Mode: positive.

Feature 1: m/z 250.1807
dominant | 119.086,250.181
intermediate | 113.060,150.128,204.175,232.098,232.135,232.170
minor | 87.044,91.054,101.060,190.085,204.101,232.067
Likely formula C15H23NO2 ([M+H]+, ion C15H24NO2+). It comes off at 289 s.
Fragment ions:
- 250.181: C15H24NO2+ precursor
- 232.170: C15H22NO+ (loss of H2O)
- 204.175: C14H22N+ (loss of CH2O2)
- 150.128: C10H16N+
- 119.086: C9H11+
- 113.060: C6H9O2+
- 101.060: C5H9O2+
- 91.054: C7H7+
- 87.044: C4H7O2+

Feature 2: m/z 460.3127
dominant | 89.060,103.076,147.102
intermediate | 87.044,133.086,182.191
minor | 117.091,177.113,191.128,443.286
[M+NH4]+ of C20H42O10, probably COCCOCCOCCOCCOCCOCCOCCOCCOCCOC. It comes off at 290 s.
Ranked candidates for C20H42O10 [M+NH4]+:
- COCCOCCOCCOCCOCCOCCOCCOCCOCCOC 73%
- none of these 27%
Fragment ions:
- 182.191: C12H24N+
- 147.102: C7H15O3+
- 103.076: C5H11O2+
- 89.060: C4H9O2+
- 87.044: C4H7O2+

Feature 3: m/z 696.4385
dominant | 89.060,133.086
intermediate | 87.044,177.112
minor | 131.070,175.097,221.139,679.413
[M+NH4]+ of C30H62O16, probably HO-PEG15-OH, OCCOCCOCCOCCOCCOCCOCCOCCOCCOCCOCCOCCOCCOCCOCCO. Likely class: Organooxygen compounds. It comes off at 291 s.
Ranked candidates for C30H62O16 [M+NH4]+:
- HO-PEG15-OH, OCCOCCOCCOCCOCCOCCOCCOCCOCCOCCOCCOCCOCCOCCOCCO 89%
- none of these 11%
Fragment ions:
- 177.112: C8H17O4+
- 131.070: C6H11O3+
- 89.060: C4H9O2+
- 87.044: C4H7O2+

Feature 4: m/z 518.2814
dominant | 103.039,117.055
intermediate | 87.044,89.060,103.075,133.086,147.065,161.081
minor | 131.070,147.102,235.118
Tentatively COC(=O)COCCOCCOCCOCCOCCOCCOCCOCCOCC(=O)O (C21H40O13, [M+NH4]+). Likely class: Carboxylic acids and derivatives. It comes off at 291 s.
Ranked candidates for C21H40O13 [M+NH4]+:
- COC(=O)COCCOCCOCCOCCOCCOCCOCCOCCOCC(=O)O 67%
- none of these 33%
Fragment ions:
- 161.081: C7H13O4+
- 147.065: C6H11O4+
- 117.055: C5H9O3+
- 103.075: C5H11O2+
- 103.039: C4H7O3+
- 89.060: C4H9O2+
- 87.044: C4H7O2+

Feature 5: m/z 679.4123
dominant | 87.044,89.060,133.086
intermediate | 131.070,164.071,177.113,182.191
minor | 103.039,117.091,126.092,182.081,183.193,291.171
[M+H]+ of C30H62O16, probably HO-PEG15-OH, OCCOCCOCCOCCOCCOCCOCCOCCOCCOCCOCCOCCOCCOCCOCCO. It comes off at 293 s.
Ranked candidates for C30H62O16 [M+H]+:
- HO-PEG15-OH, OCCOCCOCCOCCOCCOCCOCCOCCOCCOCCOCCOCCOCCOCCOCCO 85%
- none of these 15%
Fragment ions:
- 177.113: C8H17O4+
- 131.070: C6H11O3+
- 89.060: C4H9O2+
- 87.044: C4H7O2+

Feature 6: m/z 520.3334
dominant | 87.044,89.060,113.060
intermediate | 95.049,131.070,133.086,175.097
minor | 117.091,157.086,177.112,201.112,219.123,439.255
[M+NH4]+ of C22H46O12, probably undecaethylene glycol, OCCOCCOCCOCCOCCOCCOCCOCCOCCOCCOCCO. It comes off at 294 s.
Ranked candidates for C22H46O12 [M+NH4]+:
- undecaethylene glycol, OCCOCCOCCOCCOCCOCCOCCOCCOCCOCCOCCO 71%
- none of these 29%
Fragment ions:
- 177.112: C8H17O4+
- 175.097: C8H15O4+
- 157.086: C8H13O3+
- 131.070: C6H11O3+
- 113.060: C6H9O2+
- 95.049: C6H7O+
- 89.060: C4H9O2+
- 87.044: C4H7O2+

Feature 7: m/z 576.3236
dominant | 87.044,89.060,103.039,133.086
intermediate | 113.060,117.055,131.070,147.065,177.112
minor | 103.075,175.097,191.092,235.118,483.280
Likely formula C24H46O14 ([M+NH4]+, ion C24H50NO14+). It comes off at 296 s.
Ranked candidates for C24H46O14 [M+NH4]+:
- COC(=O)CCOCCOCCOCCOCCOCCOCCOCCOCCOCCOCC(=O)O 27%
- O=CCOCCOCCOCCOCCOCCOCCOCCOCCOCCOCCOCC(=O)O 14%
- CC(=O)OCCOCCOCCOCCOCCOCCOCCOCCOCCOCCOCC(=O)O 14%
- COC(=O)COCCOCCOCCOCCOCCOCCOCCOCCOCCOCC(=O)OC 4%
- none of these 41%
Fragment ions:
- 235.118: C10H19O6+
- 177.112: C8H17O4+
- 147.065: C6H11O4+
- 131.070: C6H11O3+
- 117.055: C5H9O3+
- 113.060: C6H9O2+
- 103.075: C5H11O2+
- 103.039: C4H7O3+
- 89.060: C4H9O2+
- 87.044: C4H7O2+

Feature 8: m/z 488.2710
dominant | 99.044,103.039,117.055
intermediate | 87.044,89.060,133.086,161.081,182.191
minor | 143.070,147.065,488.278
Tentatively O=C(O)CCOCCOCCOCCOCCOCCOCCOCCOCCC(=O)O (C20H38O12, [M+NH4]+). It comes off at 296 s.
Ranked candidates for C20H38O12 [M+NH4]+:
- O=C(O)CCOCCOCCOCCOCCOCCOCCOCCOCCC(=O)O 64%
- COC(=O)COCCOCCOCCOCCOCCOCCOCCOCC(=O)OC 7%
- none of these 29%
Fragment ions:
- 182.191: C12H24N+
- 161.081: C7H13O4+
- 117.055: C5H9O3+
- 103.039: C4H7O3+
- 99.044: C5H7O2+
- 89.060: C4H9O2+
- 87.044: C4H7O2+

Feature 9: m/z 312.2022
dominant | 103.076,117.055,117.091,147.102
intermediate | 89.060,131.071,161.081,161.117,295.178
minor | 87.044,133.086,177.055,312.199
Tentatively CCOC(=O)COCCOCCOCCOCCOC or a related isomer (C13H26O7, [M+NH4]+). It comes off at 297 s.
Ranked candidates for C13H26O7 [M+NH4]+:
- CCOCCOCCOCCOCCOCC(=O)OC 23%
- CCOC(=O)COCCOCCOCCOCCOC 6%
- none of these 71%
Fragment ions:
- 312.199: C13H30NO7+ precursor
- 161.117: C8H17O3+
- 161.081: C7H13O4+
- 147.102: C7H15O3+
- 131.071: C6H11O3+
- 117.091: C6H13O2+
- 117.055: C5H9O3+
- 103.076: C5H11O2+
- 89.060: C4H9O2+

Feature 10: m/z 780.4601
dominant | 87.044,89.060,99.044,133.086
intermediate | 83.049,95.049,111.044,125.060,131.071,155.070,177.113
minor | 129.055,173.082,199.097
Low-mass fragments fit 155.070 C8H11O3+, 131.071 C6H11O3+, 125.060 C7H9O2+, 111.044 C6H7O2+, 99.044 C5H7O2+, 95.049 C6H7O+, 89.060 C4H9O2+, 87.044 C4H7O2+, 83.049 C5H7O+. Possible markers: 89.060 (polyethylene glycol unit). No confident formula. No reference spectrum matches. It comes off at 298 s.

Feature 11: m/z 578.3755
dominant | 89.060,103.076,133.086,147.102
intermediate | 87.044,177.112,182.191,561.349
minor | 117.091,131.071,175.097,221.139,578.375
[M+NH4]+ of C25H52O13, probably COCCOCCOCCOCCOCCOCCOCCOCCOCCOCCOCCOCCO. It comes off at 298 s.
Ranked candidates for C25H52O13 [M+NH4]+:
- COCCOCCOCCOCCOCCOCCOCCOCCOCCOCCOCCOCCO 70%
- none of these 30%
Fragment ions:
- 578.375: C25H56NO13+ precursor
- 561.349: C25H53O13+ (loss of NH3)
- 182.191: C12H24N+
- 177.112: C8H17O4+
- 147.102: C7H15O3+
- 117.091: C6H13O2+
- 103.076: C5H11O2+
- 89.060: C4H9O2+
- 87.044: C4H7O2+

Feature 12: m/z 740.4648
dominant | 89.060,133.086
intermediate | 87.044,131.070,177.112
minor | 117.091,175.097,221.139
[M+NH4]+ of C32H66O17, probably HO-PEG16-OH, OCCOCCOCCOCCOCCOCCOCCOCCOCCOCCOCCOCCOCCOCCOCCOCCO. It comes off at 299 s.
Ranked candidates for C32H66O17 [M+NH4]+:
- HO-PEG16-OH, OCCOCCOCCOCCOCCOCCOCCOCCOCCOCCOCCOCCOCCOCCOCCOCCO 84%
- none of these 16%
Fragment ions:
- 177.112: C8H17O4+
- 131.070: C6H11O3+
- 89.060: C4H9O2+
- 87.044: C4H7O2+

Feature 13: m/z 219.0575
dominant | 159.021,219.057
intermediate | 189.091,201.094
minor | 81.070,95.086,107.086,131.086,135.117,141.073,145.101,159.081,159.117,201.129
Ion formula C12H12O2P+; adduct and structure open. It comes off at 301 s.

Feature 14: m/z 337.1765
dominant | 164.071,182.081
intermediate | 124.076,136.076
Likely formula C17H24N2O5 ([M+H]+, ion C17H25N2O5+). A better scan would help confirm this. It comes off at 301 s.
Fragment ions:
- 182.081: C9H12NO3+
- 164.071: C9H10NO2+
- 136.076: C8H10NO+
- 124.076: C7H10NO+

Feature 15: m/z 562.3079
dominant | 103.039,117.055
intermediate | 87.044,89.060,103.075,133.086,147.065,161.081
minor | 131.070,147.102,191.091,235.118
Tentatively COC(=O)COCCOCCOCCOCCOCCOCCOCCOCCOCCOCC(=O)O (C23H44O14, [M+NH4]+). Likely class: Carboxylic acids and derivatives. It comes off at 302 s.
Ranked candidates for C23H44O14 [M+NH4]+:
- COC(=O)COCCOCCOCCOCCOCCOCCOCCOCCOCCOCC(=O)O 63%
- none of these 37%
Fragment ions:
- 161.081: C7H13O4+
- 147.065: C6H11O4+
- 117.055: C5H9O3+
- 103.075: C5H11O2+
- 103.039: C4H7O3+
- 89.060: C4H9O2+
- 87.044: C4H7O2+

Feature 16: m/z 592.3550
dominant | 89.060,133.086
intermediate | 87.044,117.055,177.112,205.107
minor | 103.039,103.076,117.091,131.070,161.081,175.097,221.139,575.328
Likely formula C25H50O14 ([M+NH4]+, ion C25H54NO14+). Likely class: Carboxylic acids and derivatives. It comes off at 302 s.
Ranked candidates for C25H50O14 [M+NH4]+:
- O=C(O)CCOCCOCCOCCOCCOCCOCCOCCOCCOCCOCCOCCO 13%
- O=COCCOCCOCCOCCOCCOCCOCCOCCOCCOCCOCCOCCO (in silico) 12%
- COC(=O)COCCOCCOCCOCCOCCOCCOCCOCCOCCOCCOCCO 9%
- none of these 66%
Fragment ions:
- 205.107: C9H17O5+
- 177.112: C8H17O4+
- 131.070: C6H11O3+
- 117.055: C5H9O3+
- 103.039: C4H7O3+
- 89.060: C4H9O2+
- 87.044: C4H7O2+

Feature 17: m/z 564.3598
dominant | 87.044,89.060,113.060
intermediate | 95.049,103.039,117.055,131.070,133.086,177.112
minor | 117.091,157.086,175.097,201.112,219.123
[M+NH4]+ of C24H50O13, probably dodecaethylene glycol, OCCOCCOCCOCCOCCOCCOCCOCCOCCOCCOCCOCCO. Likely class: Organooxygen compounds. It comes off at 303 s.
Ranked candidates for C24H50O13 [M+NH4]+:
- dodecaethylene glycol, OCCOCCOCCOCCOCCOCCOCCOCCOCCOCCOCCOCCO 86%
- none of these 14%
Fragment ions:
- 177.112: C8H17O4+
- 175.097: C8H15O4+
- 157.086: C8H13O3+
- 131.070: C6H11O3+
- 117.091: C6H13O2+
- 117.055: C5H9O3+
- 113.060: C6H9O2+
- 103.039: C4H7O3+
- 95.049: C6H7O+
- 89.060: C4H9O2+
- 87.044: C4H7O2+

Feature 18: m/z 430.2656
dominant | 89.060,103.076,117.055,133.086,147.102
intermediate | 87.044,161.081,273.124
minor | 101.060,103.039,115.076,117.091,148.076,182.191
Tentatively COCCOCCOCCOCCOCCOCCOCCOCC(=O)OC (C18H36O10, [M+NH4]+). Likely class: Carboxylic acids and derivatives. It comes off at 305 s.
Ranked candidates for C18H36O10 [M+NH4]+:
- COCCOCCOCCOCCOCCOCCOCCOCC(=O)OC 65%
- COCCOCCOCCOCCOCCOCCOCCOCCC(=O)O 5%
- none of these 30%
Fragment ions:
- 182.191: C12H24N+
- 161.081: C7H13O4+
- 147.102: C7H15O3+
- 117.055: C5H9O3+
- 103.076: C5H11O2+
- 89.060: C4H9O2+
- 87.044: C4H7O2+

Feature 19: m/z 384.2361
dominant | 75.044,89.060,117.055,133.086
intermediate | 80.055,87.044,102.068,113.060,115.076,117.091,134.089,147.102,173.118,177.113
Low-mass fragments fit 173.118 C9H17O3+, 147.102 C7H15O3+, 117.091 C6H13O2+, 117.055 C5H9O3+, 115.076 C6H11O2+, 113.060 C6H9O2+, 89.060 C4H9O2+, 87.044 C4H7O2+, 75.044 C3H7O2+. Possible markers: 89.060 (polyethylene glycol unit). Formula candidates: C18H35NNaO6+, score 0.11. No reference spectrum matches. It comes off at 305 s.

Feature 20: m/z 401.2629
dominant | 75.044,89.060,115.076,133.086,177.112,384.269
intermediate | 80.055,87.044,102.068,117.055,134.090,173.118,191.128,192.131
Low-mass fragments fit 173.118 C9H17O3+, 117.055 C5H9O3+, 115.076 C6H11O2+, 89.060 C4H9O2+, 87.044 C4H7O2+, 75.044 C3H7O2+. Possible markers: 89.060 (polyethylene glycol unit). No confident formula. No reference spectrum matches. It comes off at 306 s.

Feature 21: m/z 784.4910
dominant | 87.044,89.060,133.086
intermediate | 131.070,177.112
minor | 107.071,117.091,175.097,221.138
[M+NH4]+ of C34H70O18, probably HO-PEG17-OH, OCCOCCOCCOCCOCCOCCOCCOCCOCCOCCOCCOCCOCCOCCOCCOCCOCCO. It comes off at 307 s.
Ranked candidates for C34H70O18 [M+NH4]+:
- HO-PEG17-OH, OCCOCCOCCOCCOCCOCCOCCOCCOCCOCCOCCOCCOCCOCCOCCOCCOCCO 87%
- none of these 13%
Fragment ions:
- 177.112: C8H17O4+
- 131.070: C6H11O3+
- 89.060: C4H9O2+
- 87.044: C4H7O2+

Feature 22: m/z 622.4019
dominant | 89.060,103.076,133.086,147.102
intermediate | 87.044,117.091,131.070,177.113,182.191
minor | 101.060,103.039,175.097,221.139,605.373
Tentatively COCCOCCOCCOCCOCCOCCOCCOCCOCCOCCOCCOCCOCCO (C27H56O14, [M+NH4]+). Likely class: Organooxygen compounds. It comes off at 308 s.
Ranked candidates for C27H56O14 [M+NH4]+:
- COCCOCCOCCOCCOCCOCCOCCOCCOCCOCCOCCOCCOCCO 64%
- none of these 36%
Fragment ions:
- 605.373: C27H57O14+ (loss of NH3)
- 182.191: C12H24N+
- 177.113: C8H17O4+
- 147.102: C7H15O3+
- 131.070: C6H11O3+
- 117.091: C6H13O2+
- 103.076: C5H11O2+
- 89.060: C4H9O2+
- 87.044: C4H7O2+

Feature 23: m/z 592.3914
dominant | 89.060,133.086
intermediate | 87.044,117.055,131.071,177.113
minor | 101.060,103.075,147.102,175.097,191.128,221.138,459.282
Likely formula C26H54O13 ([M+NH4]+, ion C26H58NO13+). It comes off at 309 s.
Ranked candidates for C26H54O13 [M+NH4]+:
- CCOCCOCCOCCOCCOCCOCCOCCOCCOCCOCCOCCOCCO 43%
- OCCOCCOCCOCCOCCOCCCCOCCOCCOCCOCCOCCOCCO 5%
- none of these 52%
Fragment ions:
- 177.113: C8H17O4+
- 131.071: C6H11O3+
- 117.055: C5H9O3+
- 103.075: C5H11O2+
- 89.060: C4H9O2+
- 87.044: C4H7O2+

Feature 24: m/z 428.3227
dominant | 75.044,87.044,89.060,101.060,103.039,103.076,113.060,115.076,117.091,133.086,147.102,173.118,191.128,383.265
Tentative composition C20H46NO8+. The call may need more than this one scan. It comes off at 310 s.
Fragment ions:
- 383.265: C18H39O8+ (loss of C2H7N)
- 191.128: C9H19O4+
- 173.118: C9H17O3+
- 147.102: C7H15O3+
- 117.091: C6H13O2+
- 115.076: C6H11O2+
- 113.060: C6H9O2+
- 103.076: C5H11O2+
- 103.039: C4H7O3+
- 101.060: C5H9O2+
- 89.060: C4H9O2+
- 87.044: C4H7O2+
- 75.044: C3H7O2+

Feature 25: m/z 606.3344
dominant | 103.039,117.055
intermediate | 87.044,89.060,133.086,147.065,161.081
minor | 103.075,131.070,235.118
[M+NH4]+ of C25H48O15, probably COC(=O)COCCOCCOCCOCCOCCOCCOCCOCCOCCOCCOCC(=O)O. It comes off at 311 s.
Ranked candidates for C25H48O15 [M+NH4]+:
- COC(=O)COCCOCCOCCOCCOCCOCCOCCOCCOCCOCCOCC(=O)O 71%
- none of these 29%
Fragment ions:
- 161.081: C7H13O4+
- 147.065: C6H11O4+
- 117.055: C5H9O3+
- 103.075: C5H11O2+
- 103.039: C4H7O3+
- 89.060: C4H9O2+
- 87.044: C4H7O2+

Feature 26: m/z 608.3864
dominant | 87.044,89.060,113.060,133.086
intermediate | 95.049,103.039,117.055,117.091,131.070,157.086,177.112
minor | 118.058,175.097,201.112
[M+NH4]+ of C26H54O14, probably HO-PEG13-OH, OCCOCCOCCOCCOCCOCCOCCOCCOCCOCCOCCOCCOCCO. It comes off at 312 s.
Ranked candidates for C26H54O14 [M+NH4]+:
- HO-PEG13-OH, OCCOCCOCCOCCOCCOCCOCCOCCOCCOCCOCCOCCOCCO 79%
- none of these 21%
Fragment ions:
- 177.112: C8H17O4+
- 175.097: C8H15O4+
- 157.086: C8H13O3+
- 131.070: C6H11O3+
- 117.091: C6H13O2+
- 117.055: C5H9O3+
- 113.060: C6H9O2+
- 103.039: C4H7O3+
- 95.049: C6H7O+
- 89.060: C4H9O2+
- 87.044: C4H7O2+

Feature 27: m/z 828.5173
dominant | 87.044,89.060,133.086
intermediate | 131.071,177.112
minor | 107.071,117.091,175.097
[M+NH4]+ of C36H74O19, probably OCCOCCOCCOCCOCCOCCOCCOCCOCCOCCOCCOCCOCCOCCOCCOCCOCCOCCO. It comes off at 313 s.
Ranked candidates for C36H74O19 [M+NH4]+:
- OCCOCCOCCOCCOCCOCCOCCOCCOCCOCCOCCOCCOCCOCCOCCOCCOCCOCCO 70%
- none of these 30%
Fragment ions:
- 177.112: C8H17O4+
- 131.071: C6H11O3+
- 89.060: C4H9O2+
- 87.044: C4H7O2+

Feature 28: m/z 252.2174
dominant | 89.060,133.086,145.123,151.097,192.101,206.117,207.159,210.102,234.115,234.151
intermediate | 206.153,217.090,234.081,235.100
Likely formula C12H26O4 ([M+NH4]+, ion C12H30NO4+). A better scan would help confirm this. It comes off at 316 s.
Fragment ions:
- 207.159: C10H23O4+ (loss of C2H7N)
- 151.097: C6H15O4+
- 89.060: C4H9O2+

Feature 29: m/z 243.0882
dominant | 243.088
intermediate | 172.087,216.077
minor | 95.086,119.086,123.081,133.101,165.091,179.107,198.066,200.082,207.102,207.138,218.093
[M+H]+ of C12H10N4O2; probably lumichrome, Cc1cc2nc3[nH]c(=O)[nH]c(=O)c3nc2cc1C or a near isomer. It comes off at 317 s.
Fragment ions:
- 243.088: C12H11N4O2+ precursor
- 216.077: C11H10N3O2+ (loss of HCN)
- 200.082: C11H10N3O+ (loss of HNCO)
- 198.066: C11H8N3O+ (loss of CH3NO)
- 172.087: C10H10N3+ (loss of C2HNO2)
- 119.086: C9H11+

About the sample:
Source given for the study: environmental samples
Acquired on: Q Exactive
Study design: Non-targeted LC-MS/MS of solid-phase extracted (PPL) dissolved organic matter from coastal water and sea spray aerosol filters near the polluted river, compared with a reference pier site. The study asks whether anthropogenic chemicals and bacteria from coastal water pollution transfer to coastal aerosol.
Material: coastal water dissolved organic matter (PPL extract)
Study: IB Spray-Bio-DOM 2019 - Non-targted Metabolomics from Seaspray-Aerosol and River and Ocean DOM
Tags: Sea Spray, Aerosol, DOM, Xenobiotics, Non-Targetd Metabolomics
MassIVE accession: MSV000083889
